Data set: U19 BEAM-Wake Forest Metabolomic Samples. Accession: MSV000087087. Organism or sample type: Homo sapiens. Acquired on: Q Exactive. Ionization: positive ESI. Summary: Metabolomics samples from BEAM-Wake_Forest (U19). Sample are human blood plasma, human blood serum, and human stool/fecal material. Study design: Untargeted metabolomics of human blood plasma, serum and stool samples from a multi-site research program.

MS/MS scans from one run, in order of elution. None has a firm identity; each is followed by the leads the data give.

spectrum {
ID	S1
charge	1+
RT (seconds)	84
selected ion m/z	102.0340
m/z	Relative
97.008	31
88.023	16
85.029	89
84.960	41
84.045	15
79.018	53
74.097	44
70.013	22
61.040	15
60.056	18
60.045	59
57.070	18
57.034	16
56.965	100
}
No confident match or formula.

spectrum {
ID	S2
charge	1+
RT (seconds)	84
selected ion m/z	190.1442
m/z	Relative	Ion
173.081	16
167.977	16
162.055	14
155.070	9
154.123	44	C9H16NO+ (2 H2O lost)
139.983	10
137.060	24
128.107	16	C7H14NO+ (C2H6O2 lost)
114.092	100	C6H12NO+ (C3H8O2 lost)
111.117	26	C8H15+ (CH5NO3 lost)
109.101	8	C8H13+ (CH7NO3 lost)
97.065	66	C6H9O+ (C3H11NO2 lost)
69.070	8	C5H9+
58.066	8	C3H8N+
}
Tentative composition C9H20NO3+. Estimated probability 0.78.

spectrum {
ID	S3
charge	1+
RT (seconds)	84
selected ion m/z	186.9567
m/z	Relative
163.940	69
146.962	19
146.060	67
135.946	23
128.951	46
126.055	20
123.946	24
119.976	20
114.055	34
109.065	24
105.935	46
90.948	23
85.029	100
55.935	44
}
Reads as inorganic or metal-containing ion. Estimated probability 0.80.

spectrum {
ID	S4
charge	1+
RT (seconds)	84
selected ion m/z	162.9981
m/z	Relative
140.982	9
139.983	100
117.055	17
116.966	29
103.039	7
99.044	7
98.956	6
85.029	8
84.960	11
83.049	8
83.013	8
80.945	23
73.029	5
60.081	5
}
Reads as inorganic or metal-containing ion. A better scan would help confirm this. Estimated probability 0.78.

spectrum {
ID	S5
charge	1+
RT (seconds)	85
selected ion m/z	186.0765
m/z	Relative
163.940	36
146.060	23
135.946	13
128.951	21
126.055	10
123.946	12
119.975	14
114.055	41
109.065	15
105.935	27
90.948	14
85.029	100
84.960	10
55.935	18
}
Tentative composition C8H12NO4+. A better scan would help confirm this. Some main peaks are unassigned, so the spectrum may be mixed.

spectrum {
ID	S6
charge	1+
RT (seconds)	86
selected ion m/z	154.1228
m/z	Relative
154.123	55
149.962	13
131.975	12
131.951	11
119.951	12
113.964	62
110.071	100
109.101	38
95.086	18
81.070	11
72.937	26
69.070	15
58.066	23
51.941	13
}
The ion is C9H16NO+. This ion alone may not settle the call.

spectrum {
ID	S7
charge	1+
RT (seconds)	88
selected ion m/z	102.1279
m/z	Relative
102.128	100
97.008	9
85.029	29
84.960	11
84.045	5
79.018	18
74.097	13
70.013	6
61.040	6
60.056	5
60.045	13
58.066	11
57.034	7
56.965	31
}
Ion C6H16N+, likely [M+H]+ of C6H15N; structure open.

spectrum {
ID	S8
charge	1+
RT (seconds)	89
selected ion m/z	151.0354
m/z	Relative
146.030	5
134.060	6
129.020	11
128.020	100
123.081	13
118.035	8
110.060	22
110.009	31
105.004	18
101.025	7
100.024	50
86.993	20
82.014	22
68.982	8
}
Probably not a sample metabolite as such: magnesium adduct ion, MgC5H7N2O2+. A better scan would help confirm this. Estimated probability 0.77.

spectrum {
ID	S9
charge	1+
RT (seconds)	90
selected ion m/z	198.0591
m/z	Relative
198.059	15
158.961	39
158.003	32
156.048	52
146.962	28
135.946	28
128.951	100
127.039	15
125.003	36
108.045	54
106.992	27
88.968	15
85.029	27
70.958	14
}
Tentative composition C9H12NO2S+. Some main peaks are unassigned, so the spectrum may be mixed.

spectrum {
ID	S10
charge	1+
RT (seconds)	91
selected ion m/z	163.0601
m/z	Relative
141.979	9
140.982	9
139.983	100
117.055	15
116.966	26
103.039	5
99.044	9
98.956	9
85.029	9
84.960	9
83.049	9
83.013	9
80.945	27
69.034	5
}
The ion is C6H11O5+. Some main peaks are unassigned, so the spectrum may be mixed.

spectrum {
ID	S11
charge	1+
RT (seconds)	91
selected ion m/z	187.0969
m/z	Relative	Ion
169.086	13	C9H13O3+ (H2O lost)
163.940	11
151.076	35	C9H11O2+ (2 H2O lost)
146.060	44
144.081	8
141.092	8	C8H13O2+ (CH2O2 lost)
128.951	8
123.081	100	C8H11O+ (CH2O2 + H2O lost)
118.065	8
105.070	9	C8H9+ (CH6O4 lost)
95.086	29	C7H11+ (C2H4O4 lost)
85.029	10	C4H5O2+
81.070	16	C6H9+
79.054	10	C6H7+
}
Ion C9H15O4+, likely [M+H]+ of C9H14O4; structure open. Estimated probability 0.82.

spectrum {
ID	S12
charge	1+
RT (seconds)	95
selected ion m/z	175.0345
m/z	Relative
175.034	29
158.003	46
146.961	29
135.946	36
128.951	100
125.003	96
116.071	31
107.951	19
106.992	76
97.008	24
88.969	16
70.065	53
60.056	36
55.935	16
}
Reads as inorganic or metal-containing ion. A better scan would help confirm this. Estimated probability 0.78.

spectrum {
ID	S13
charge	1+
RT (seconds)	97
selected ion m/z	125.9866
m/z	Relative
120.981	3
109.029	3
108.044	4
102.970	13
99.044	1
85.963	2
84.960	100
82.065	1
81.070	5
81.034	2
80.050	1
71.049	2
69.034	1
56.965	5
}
Probably not a sample metabolite as such: calcium adduct ion, CaC3H4NO2+. Estimated probability 0.65.

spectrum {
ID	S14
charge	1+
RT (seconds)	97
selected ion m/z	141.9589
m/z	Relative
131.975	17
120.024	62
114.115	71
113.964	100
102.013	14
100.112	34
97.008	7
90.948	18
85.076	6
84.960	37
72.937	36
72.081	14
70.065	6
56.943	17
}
Reads as inorganic or metal-containing ion. Estimated probability 0.80.

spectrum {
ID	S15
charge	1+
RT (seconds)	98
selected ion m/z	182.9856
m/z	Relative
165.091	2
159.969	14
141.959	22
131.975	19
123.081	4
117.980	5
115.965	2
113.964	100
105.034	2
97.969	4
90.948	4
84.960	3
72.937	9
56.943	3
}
Reads as inorganic or metal-containing ion. Estimated probability 0.80.

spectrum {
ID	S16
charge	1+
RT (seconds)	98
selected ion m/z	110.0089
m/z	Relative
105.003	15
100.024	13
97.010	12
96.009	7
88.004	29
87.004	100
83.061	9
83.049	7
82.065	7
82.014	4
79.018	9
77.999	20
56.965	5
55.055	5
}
Probably not a sample metabolite as such: magnesium adduct ion, MgC3H4NO2+. Estimated probability 0.94.

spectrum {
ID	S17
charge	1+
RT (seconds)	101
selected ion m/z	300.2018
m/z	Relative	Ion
286.098	5
284.179	8
283.175	32	C12H27O7+ (NH3 lost)
259.160	4
241.016	5
227.168	4
177.112	12
175.034	8
164.920	6
133.086	50	C6H13O3+
129.823	4
91.123	4
89.060	100	C4H9O2+
63.076	4
}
[M+NH4]+ of C12H26O7; a weak lead is Hexaethylene glycol, OCCOCCOCCOCCOCCOCCO or something close to it. A better scan would help confirm this. Estimated probability 0.54.
Possible structures for C12H26O7 [M+NH4]+ (probability): 0.27 Hexaethylene glycol, OCCOCCOCCOCCOCCOCCO; 0.73 something else

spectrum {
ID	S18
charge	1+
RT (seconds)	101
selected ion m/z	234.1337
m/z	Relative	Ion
234.133	12	C10H20NO5+ precursor
216.123	15	C10H18NO4+ (H2O lost)
184.098	8	C9H14NO3+ (CH6O2 lost)
155.021	7
142.841	7
130.050	11	C5H8NO3+
115.057	49
105.074	10
104.071	100	C4H10NO2+
103.075	10	C5H11O2+
88.039	8	C3H6NO2+
84.960	8
72.045	9	C3H6NO+
57.070	7	C4H9+
}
[M+H]+ of C10H19NO5; a weak lead is Methyl pantothenate, COC(=O)CCNC(=O)C(O)C(C)(C)CO or something close to it. Likely class: Carboxylic acids and derivatives. Estimated probability 0.51.
Possible structures for C10H19NO5 [M+H]+ (probability): 0.44 Methyl pantothenate, COC(=O)CCNC(=O)C(O)C(C)(C)CO; 0.56 something else

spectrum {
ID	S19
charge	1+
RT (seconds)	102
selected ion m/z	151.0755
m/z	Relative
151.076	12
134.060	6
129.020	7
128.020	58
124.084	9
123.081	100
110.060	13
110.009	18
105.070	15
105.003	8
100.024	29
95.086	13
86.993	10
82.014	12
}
The ion is C9H11O2+. Possibly formed in the source.

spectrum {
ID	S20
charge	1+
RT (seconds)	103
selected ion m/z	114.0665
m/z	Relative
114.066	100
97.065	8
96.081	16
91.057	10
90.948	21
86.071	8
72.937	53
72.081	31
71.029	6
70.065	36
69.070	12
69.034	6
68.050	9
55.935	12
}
Tentative composition C4H8N3O+.

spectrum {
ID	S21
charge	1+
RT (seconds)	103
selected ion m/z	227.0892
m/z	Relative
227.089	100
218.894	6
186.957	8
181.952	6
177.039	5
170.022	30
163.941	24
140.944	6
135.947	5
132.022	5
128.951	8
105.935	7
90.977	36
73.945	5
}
The ion is C9H16NaO5+. This ion alone may not settle the call.

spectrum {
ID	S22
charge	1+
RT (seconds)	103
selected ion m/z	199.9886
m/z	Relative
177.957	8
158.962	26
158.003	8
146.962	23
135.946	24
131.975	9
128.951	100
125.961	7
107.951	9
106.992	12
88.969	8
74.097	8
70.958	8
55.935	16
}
Reads as inorganic or metal-containing ion. Estimated probability 0.80.

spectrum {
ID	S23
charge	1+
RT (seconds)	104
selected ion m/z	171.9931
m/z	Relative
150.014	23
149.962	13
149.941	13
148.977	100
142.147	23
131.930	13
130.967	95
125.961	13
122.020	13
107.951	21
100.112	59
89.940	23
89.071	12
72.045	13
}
Probably not a sample metabolite as such: iron adduct ion, FeC4H8N2O2+. Estimated probability 0.97.

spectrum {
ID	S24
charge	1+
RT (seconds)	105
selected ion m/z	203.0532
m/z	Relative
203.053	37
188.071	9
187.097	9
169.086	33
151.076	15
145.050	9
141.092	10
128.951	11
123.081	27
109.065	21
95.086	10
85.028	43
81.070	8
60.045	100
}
Tentative composition C6H12NaO6+. This ion alone may not settle the call. Some main peaks are unassigned, so the spectrum may be mixed.

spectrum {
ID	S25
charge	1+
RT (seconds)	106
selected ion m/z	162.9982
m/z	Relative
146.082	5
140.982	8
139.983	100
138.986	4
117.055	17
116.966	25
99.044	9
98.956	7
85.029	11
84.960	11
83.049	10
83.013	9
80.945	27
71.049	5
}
Reads as inorganic or metal-containing ion. A better scan would help confirm this. Estimated probability 0.78.

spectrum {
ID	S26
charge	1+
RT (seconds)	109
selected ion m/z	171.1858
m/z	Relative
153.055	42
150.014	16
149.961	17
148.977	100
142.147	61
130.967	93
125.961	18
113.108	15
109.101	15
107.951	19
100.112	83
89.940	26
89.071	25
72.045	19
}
The ion is C10H23N2+. A better scan would help confirm this. Some main peaks are unassigned, so the spectrum may be mixed.

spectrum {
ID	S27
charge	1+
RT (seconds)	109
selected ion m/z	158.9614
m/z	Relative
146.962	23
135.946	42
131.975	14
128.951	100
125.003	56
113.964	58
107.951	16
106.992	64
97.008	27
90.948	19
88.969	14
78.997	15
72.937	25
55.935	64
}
Reads as inorganic or metal-containing ion. Estimated probability 0.80.

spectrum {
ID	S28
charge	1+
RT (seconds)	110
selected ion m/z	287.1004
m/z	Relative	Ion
287.100	100	C13H16N2NaO4+ precursor
271.077	5
270.074	19	C13H13NNaO4+ (NH3 lost)
253.239	3
250.034	2
242.079	5	C12H13NNaO3+ (CH3NO lost)
220.934	3
169.058	6	C5H10N2NaO3+
152.032	9	C5H7NNaO3+
151.048	8	C5H8N2NaO2+
123.053	17	C4H8N2NaO+
95.905	3
90.977	10
89.109	2
}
Likely Phenylacetylglutamine, NC(=O)CCC(NC(=O)Cc1ccccc1)C(=O)O (C13H16N2O4, [M+Na]+). A better scan would help confirm this. Estimated probability 0.73.
Possible structures for C13H16N2O4 [M+Na]+ (probability): 0.73 Phenylacetylglutamine, NC(=O)CCC(NC(=O)Cc1ccccc1)C(=O)O; 0.27 something else

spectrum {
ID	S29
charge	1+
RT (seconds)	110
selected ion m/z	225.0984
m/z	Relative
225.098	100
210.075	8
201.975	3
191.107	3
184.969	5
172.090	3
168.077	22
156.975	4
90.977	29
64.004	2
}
Ion C9H13N4O3+, likely [M+H]+ of C9H12N4O3; structure open.
